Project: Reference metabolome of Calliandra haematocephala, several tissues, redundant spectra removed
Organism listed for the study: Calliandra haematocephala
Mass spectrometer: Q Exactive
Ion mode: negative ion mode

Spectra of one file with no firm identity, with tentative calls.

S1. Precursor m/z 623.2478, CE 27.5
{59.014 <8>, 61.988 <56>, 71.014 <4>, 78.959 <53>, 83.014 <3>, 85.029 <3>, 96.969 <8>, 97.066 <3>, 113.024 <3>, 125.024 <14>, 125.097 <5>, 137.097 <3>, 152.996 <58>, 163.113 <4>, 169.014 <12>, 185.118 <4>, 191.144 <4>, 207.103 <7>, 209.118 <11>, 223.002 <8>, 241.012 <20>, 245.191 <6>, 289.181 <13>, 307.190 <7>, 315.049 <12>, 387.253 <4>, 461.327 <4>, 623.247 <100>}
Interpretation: By mass alone: 163.113 C11H15O-, 137.097 C9H13O-, 125.024 C6H5O3-, 113.024 C5H5O3-, 97.066 C6H9O-, 83.014 C4H3O2-, 71.014 C3H3O2-, 59.014 C2H3O2-. Formula: undetermined. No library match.

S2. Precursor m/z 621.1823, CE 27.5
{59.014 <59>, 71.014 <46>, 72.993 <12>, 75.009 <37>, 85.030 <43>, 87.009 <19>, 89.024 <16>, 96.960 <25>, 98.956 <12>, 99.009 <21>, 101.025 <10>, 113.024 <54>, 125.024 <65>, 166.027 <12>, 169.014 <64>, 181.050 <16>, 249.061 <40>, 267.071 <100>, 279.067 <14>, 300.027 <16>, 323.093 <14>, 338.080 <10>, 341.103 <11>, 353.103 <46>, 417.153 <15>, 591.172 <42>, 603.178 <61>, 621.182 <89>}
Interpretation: The ion is C29H33O15-. Estimated probability 1.00.
Annotated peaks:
  59.014 C2H3O2-
  71.014 C3H3O2-
  72.993 C2HO3-
  75.009 C2H3O3-
  85.030 C4H5O2-
  87.009 C3H3O3-
  89.024 C3H5O3-
  99.009 C4H3O3-
  101.025 C4H5O3-
  113.024 C5H5O3-
  125.024 C6H5O3-
  166.027 C8H6O4-•
  169.014 C7H5O5-
  181.050 C9H9O4-
  249.061 C9H13O8-
  279.067 C17H11O4-
  300.027 C15H8O7-•
  323.093 C19H15O5-
  338.080 C19H14O6-•
  341.103 C19H17O6-
  353.103 C20H17O6-
  591.172 C28H31O14- (loss of CH2O)
  621.182 precursor

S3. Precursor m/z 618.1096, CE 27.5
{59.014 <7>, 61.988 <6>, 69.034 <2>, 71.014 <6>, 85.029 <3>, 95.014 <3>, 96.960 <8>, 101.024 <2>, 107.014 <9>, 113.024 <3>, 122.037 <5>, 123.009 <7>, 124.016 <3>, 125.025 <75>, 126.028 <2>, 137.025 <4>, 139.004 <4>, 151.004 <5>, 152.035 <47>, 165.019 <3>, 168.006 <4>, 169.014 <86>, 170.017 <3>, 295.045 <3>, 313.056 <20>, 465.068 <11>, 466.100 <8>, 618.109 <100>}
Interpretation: Formula candidates: C27H24NO16- 0.87. The first would be C27H25NO16 as [M-H]-. Under C27H24NO16-: fragments: 466.100 C20H20NO12-, 465.068 C20H17O13-, 313.056 C13H13O9-, 169.014 C7H5O5-, 152.035 C7H6NO3-, 137.025 C7H5O3-, 125.025 C6H5O3-, 71.014 C3H3O2-, 59.014 C2H3O2-. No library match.

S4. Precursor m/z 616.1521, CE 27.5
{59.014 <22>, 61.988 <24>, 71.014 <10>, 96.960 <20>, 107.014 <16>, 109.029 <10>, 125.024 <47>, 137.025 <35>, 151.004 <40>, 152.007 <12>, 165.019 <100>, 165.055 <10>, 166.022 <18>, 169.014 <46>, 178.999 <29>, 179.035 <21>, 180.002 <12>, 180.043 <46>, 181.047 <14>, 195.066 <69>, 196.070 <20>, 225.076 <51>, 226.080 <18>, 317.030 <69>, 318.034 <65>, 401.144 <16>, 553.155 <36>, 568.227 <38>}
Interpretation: By mass alone: 125.024 C6H5O3-, 109.029 C6H5O2-, 71.014 C3H3O2-, 59.014 C2H3O2-. Formula: undetermined. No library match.

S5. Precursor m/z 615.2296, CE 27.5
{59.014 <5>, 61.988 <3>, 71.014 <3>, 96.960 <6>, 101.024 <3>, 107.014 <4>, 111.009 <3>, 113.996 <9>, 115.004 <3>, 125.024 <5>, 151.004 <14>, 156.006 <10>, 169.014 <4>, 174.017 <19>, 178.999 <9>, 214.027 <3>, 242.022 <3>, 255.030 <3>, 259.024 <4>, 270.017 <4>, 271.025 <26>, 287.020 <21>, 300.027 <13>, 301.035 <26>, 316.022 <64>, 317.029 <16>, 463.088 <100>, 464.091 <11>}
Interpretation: Tentative composition C28H39O15-. Estimated probability 0.81.
Annotated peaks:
  59.014 C2H3O2-
  125.024 C6H5O3-
  156.006 C6H4O5-•
  169.014 C7H5O5-
  174.017 C6H6O6-•
  259.024 C13H7O6-
  300.027 C15H8O7-•
  301.035 C15H9O7-
  316.022 C15H8O8-•

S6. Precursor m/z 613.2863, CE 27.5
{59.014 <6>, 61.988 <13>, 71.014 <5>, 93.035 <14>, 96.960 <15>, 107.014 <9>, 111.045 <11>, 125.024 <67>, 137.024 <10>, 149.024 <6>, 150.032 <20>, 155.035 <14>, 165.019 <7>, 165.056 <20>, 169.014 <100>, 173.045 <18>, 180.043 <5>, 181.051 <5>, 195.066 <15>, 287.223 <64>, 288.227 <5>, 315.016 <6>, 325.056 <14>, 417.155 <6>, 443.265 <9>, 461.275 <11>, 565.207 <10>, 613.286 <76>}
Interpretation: Tentative composition C30H45O13-. Estimated probability 0.65.
Annotated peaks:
  59.014 C2H3O2-
  71.014 C3H3O2-
  93.035 C6H5O-
  111.045 C6H7O2-
  125.024 C6H5O3-
  137.024 C7H5O3-
  149.024 C8H5O3-
  150.032 C8H6O3-•
  155.035 C7H7O4-
  165.019 C8H5O4-
  165.056 C9H9O3-
  169.014 C7H5O5-
  173.045 C7H9O5-
  181.051 C9H9O4-
  195.066 C10H11O4-
  287.223 C16H31O4-
  325.056 C14H13O9-
  443.265 C23H39O8-
  461.275 C23H41O9-
  613.286 precursor

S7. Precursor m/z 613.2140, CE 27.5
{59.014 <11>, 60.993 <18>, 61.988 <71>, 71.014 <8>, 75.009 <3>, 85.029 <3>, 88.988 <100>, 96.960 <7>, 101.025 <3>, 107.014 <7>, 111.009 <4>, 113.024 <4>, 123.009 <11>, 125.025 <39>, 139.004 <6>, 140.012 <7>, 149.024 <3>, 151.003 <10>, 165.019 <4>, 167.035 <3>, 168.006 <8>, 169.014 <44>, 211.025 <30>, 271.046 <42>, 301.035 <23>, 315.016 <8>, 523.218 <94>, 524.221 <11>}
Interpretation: Tentative composition C28H37O15-. Estimated probability 0.81.
Annotated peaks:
  59.014 C2H3O2-
  60.993 CHO3-
  71.014 C3H3O2-
  88.988 C2HO4-
  113.024 C5H5O3-
  125.025 C6H5O3-
  169.014 C7H5O5-
  211.025 C9H7O6-
  271.046 C11H11O8-
  301.035 C15H9O7-
  523.218 C26H35O11- (loss of C2H2O4)

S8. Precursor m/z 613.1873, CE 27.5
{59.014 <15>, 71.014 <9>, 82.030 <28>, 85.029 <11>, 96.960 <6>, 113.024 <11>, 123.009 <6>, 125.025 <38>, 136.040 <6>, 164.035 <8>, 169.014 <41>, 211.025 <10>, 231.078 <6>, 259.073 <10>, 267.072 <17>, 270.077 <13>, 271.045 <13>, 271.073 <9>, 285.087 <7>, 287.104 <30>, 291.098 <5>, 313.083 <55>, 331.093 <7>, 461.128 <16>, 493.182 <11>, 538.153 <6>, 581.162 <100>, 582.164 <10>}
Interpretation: Precursor loses CH4O to 581.162. By mass alone: 136.040 C7H6NO2-, 125.025 C6H5O3-, 113.024 C5H5O3-, 85.029 C4H5O2-, 82.030 C4H4NO-, 71.014 C3H3O2-, 59.014 C2H3O2-. Formula: undetermined. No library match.

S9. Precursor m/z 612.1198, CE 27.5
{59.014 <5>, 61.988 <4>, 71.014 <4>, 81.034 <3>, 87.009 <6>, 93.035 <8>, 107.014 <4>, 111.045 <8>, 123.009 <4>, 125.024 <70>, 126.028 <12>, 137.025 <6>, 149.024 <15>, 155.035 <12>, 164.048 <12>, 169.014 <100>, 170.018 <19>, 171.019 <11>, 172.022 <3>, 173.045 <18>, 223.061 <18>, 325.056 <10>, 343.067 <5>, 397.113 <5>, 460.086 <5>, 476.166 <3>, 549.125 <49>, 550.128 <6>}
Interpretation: By mass alone: 149.024 C8H5O3-, 125.024 C6H5O3-, 111.045 C6H7O2-, 93.035 C6H5O-, 87.009 C3H3O3-, 59.014 C2H3O2-. Formula: undetermined. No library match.

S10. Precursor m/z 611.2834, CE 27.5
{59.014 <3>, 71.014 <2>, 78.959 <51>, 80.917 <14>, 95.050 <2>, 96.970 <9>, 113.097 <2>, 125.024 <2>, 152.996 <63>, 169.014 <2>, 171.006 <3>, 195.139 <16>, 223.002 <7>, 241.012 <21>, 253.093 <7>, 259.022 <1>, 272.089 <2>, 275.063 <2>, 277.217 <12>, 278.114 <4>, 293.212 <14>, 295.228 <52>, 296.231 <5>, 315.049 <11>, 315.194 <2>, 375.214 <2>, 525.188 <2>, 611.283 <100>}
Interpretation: Likely the lipid PI 18:1 (C27H49O13P, [M-H]-). Estimated probability 0.71.
Annotated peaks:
  59.014 C2H3O2-
  78.959 O3P-
  96.970 H2O4P-
  152.996 C3H6O5P-
  171.006 C3H8O6P-
  195.139 C12H19O2-
  223.002 C6H8O7P-
  241.012 C6H10O8P-
  253.093 C9H17O8-
  277.217 C18H29O2-
  293.212 C18H29O3-
  295.228 C18H31O3-
  315.049 C9H16O10P-
  611.283 precursor

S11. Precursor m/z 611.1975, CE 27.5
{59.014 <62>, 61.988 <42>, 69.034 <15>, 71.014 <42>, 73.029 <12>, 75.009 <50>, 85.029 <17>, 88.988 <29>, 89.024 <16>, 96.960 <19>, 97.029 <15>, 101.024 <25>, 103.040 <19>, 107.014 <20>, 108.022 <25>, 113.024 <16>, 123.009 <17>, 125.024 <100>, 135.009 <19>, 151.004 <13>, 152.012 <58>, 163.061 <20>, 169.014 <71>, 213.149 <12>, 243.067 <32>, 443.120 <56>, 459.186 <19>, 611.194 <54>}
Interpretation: By mass alone: 125.024 C6H5O3-, 113.024 C5H5O3-, 103.040 C4H7O3-, 101.024 C4H5O3-, 97.029 C5H5O2-, 89.024 C3H5O3-, 85.029 C4H5O2-, 75.009 C2H3O3-, 73.029 C3H5O2-, 71.014 C3H3O2-, 69.034 C4H5O-, 59.014 C2H3O2-. Formula: undetermined. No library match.

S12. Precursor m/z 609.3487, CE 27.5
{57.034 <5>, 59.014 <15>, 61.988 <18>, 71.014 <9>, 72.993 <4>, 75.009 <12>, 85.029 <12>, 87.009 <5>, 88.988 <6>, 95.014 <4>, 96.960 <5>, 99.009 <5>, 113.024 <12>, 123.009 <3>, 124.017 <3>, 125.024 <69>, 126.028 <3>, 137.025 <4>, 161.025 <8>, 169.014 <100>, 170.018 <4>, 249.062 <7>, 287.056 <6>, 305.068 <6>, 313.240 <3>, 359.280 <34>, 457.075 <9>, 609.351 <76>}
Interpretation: By mass alone: 125.024 C6H5O3-, 113.024 C5H5O3-, 99.009 C4H3O3-, 85.029 C4H5O2-, 75.009 C2H3O3-, 71.014 C3H3O2-, 59.014 C2H3O2-, 57.034 C3H5O-. Formula: undetermined. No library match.

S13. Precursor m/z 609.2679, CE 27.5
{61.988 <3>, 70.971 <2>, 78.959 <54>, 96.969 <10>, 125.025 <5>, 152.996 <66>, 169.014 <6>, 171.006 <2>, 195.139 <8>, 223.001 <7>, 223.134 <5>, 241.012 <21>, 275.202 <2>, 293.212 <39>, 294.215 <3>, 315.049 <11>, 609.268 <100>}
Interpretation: A weak lead: LPI 18:3;O, C27H47O13P, [M-H]-. Estimated probability 0.81.
Annotated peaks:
  78.959 O3P-
  96.969 H2O4P-
  125.025 C6H5O3-
  152.996 C3H6O5P-
  169.014 C7H5O5-
  195.139 C12H19O2-
  223.001 C6H8O7P-
  223.134 C13H19O3-
  241.012 C6H10O8P-
  293.212 C18H29O3-
  315.049 C9H16O10P-
  609.268 precursor

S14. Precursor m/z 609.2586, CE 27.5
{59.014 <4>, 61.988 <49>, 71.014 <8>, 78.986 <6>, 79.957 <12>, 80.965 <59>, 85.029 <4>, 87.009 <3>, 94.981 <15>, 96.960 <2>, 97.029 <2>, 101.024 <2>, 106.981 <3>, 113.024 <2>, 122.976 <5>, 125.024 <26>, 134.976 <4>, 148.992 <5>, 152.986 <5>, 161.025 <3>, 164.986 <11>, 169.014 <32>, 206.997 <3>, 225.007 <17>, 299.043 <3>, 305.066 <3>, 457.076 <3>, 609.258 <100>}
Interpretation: By mass alone: 125.024 C6H5O3-, 85.029 C4H5O2-, 71.014 C3H3O2-, 59.014 C2H3O2-. Formula: undetermined. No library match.

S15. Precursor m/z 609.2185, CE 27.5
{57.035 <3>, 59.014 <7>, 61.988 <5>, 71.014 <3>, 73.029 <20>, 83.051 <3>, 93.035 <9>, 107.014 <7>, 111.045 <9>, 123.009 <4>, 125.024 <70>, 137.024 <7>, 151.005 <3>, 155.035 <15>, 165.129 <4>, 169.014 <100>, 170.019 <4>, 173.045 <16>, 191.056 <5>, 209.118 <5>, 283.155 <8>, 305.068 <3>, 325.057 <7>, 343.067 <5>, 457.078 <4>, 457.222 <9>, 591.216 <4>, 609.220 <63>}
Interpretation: Tentative composition C29H37O14-. Estimated probability 0.86.
Annotated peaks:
  59.014 C2H3O2-
  73.029 C3H5O2-
  93.035 C6H5O-
  111.045 C6H7O2-
  125.024 C6H5O3-
  137.024 C7H5O3-
  155.035 C7H7O4-
  165.129 C11H17O-
  169.014 C7H5O5-
  173.045 C7H9O5-
  191.056 C7H11O6-
  209.118 C12H17O3-
  283.155 C15H23O5-
  325.057 C14H13O9-
  343.067 C14H15O10-
  609.220 precursor

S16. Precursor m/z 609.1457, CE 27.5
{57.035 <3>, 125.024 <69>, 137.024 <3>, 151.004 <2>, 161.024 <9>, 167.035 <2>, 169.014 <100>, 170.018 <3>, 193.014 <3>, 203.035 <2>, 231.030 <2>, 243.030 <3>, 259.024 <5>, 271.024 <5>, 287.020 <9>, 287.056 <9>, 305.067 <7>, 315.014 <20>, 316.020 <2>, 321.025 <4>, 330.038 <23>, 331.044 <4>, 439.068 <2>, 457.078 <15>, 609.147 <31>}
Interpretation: Likely formula C27H30O16 ([M-H]-, ion C27H29O16-). Estimated probability 0.85.
Annotated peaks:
  125.024 C6H5O3-
  161.024 C9H5O3-
  169.014 C7H5O5-
  259.024 C13H7O6-
  287.056 C15H11O6-
  305.067 C15H13O7-
  330.038 C16H10O8-•
  457.078 C22H17O11-
  609.147 precursor

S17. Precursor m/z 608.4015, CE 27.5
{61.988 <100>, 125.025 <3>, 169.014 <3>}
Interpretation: Formula candidates: C30H58NO11- 0.64. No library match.

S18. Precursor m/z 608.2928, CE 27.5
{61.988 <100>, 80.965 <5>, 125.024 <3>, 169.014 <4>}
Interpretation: Formula candidates: C28H50NO9S2- 0.73. Under C28H50NO9S2-: assigned ions: 169.014 C7H5O5-, 80.965 HO3S-. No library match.

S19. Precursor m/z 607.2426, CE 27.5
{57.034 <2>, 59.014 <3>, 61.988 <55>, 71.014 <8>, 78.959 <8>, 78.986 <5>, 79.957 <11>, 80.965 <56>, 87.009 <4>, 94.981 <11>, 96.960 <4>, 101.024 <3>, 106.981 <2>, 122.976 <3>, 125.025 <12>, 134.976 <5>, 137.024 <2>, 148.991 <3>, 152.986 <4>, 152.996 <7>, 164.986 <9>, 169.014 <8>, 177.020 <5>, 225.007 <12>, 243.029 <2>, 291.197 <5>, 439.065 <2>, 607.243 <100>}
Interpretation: Tentative composition C27H43O13S-. Estimated probability 0.63.
Annotated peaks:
  57.034 C3H5O-
  59.014 C2H3O2-
  71.014 C3H3O2-
  78.986 CH3O2S-
  80.965 HO3S-
  87.009 C3H3O3-
  94.981 CH3O3S-
  96.960 HO4S-
  101.024 C4H5O3-
  106.981 C2H3O3S-
  122.976 C2H3O4S-
  125.025 C6H5O3-
  134.976 C3H3O4S-
  137.024 C7H5O3-
  148.991 C4H5O4S-
  152.986 C3H5O5S-
  164.986 C4H5O5S-
  169.014 C7H5O5-
  177.020 C9H5O4-
  225.007 C6H9O7S-
  291.197 C18H27O3-
  607.243 precursor
